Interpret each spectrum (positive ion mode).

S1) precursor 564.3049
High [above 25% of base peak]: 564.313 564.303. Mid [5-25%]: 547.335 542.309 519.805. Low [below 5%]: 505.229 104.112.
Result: Best ion formula, uncertain: C28H48NNaO7P+. This ion alone may not settle the call. Retention time: 109 s.

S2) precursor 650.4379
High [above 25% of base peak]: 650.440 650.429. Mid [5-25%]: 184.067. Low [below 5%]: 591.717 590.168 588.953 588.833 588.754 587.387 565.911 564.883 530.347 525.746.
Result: Best ion formula, uncertain: C33H65NO9P+. Retention time: 212 s.

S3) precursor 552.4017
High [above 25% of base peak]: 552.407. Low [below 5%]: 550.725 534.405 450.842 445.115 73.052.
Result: The ion is C28H59NO7P+. A better scan would help confirm this. Retention time: 303 s.

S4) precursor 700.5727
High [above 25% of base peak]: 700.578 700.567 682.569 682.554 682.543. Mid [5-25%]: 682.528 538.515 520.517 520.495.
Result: Best ion formula, uncertain: C40H78NO8+. A better scan would help confirm this. Retention time: 573 s.

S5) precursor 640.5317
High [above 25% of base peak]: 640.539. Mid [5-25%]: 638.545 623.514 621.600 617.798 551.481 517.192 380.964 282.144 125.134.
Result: Likely inorganic or metal-containing ion. Estimated probability 0.65. Retention time: 637 s.

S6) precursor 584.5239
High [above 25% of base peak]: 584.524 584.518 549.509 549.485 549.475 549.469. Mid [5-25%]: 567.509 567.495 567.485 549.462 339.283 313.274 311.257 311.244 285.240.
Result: Best ion formula, uncertain: C35H70NO5+. A better scan would help confirm this. Retention time: 728 s.

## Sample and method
Species: Homo sapiens
Preparation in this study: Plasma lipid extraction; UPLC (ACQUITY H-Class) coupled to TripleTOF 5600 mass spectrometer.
Run details: clinical group: cervical cancer; material: plasma
Study: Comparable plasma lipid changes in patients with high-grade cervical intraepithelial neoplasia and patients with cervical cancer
